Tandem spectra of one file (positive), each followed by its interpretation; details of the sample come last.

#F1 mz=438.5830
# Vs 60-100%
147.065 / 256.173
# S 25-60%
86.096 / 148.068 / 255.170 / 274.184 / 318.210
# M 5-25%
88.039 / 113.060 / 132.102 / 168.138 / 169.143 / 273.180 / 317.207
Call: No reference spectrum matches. No formula scored well. Low-mass fragments fit 168.138 C10H18NO+, 132.102 C6H14NO2+, 113.060 C6H9O2+, 88.039 C3H6NO2+, 86.096 C5H12N+. Retention 2.8 min.

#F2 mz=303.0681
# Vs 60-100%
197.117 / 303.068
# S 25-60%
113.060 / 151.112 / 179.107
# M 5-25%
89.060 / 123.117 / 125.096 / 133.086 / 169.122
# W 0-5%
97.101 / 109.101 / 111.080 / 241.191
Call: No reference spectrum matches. No formula scored well. Low-mass fragments fit 133.086 C6H13O3+, 113.060 C6H9O2+, 97.101 C7H13+, 89.060 C4H9O2+. Retention 2.8 min.

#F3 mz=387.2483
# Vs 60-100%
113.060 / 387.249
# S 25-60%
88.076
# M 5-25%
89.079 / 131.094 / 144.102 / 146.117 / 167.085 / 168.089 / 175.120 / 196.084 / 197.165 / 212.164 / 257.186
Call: Ion C19H35N2O6+, likely [M+H]+ of C19H34N2O6; structure open. Likely class: Carboxylic acids and derivatives. A better scan would help confirm this. Retention 2.9 min.
Peaks:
  m/z 387.249 C19H35N2O6+ precursor
  m/z 257.186 C13H25N2O3+ (loss of C6H10O3)
  m/z 212.164 C12H22NO2+ (loss of C7H13NO4)
  m/z 197.165 C11H21N2O+ (loss of C8H14O5)
  m/z 168.089 C8H12N2O2+•
  m/z 167.085 C13H11+
  m/z 146.117 C7H16NO2+
  m/z 144.102 C7H14NO2+
  m/z 113.060 C6H9O2+
  m/z 88.076 C4H10NO+

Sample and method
Sample origin: Homo sapiens
Acquired on: Q Exactive
Preparation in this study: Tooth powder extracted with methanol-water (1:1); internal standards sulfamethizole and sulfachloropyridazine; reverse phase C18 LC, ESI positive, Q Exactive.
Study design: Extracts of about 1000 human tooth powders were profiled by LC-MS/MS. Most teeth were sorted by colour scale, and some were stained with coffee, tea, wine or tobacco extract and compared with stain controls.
Extract: methanol-water (1:1)
Method: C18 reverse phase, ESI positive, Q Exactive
Material: tooth powder
Clinical group: no disease reported
Dataset: phase2 1000 teeth
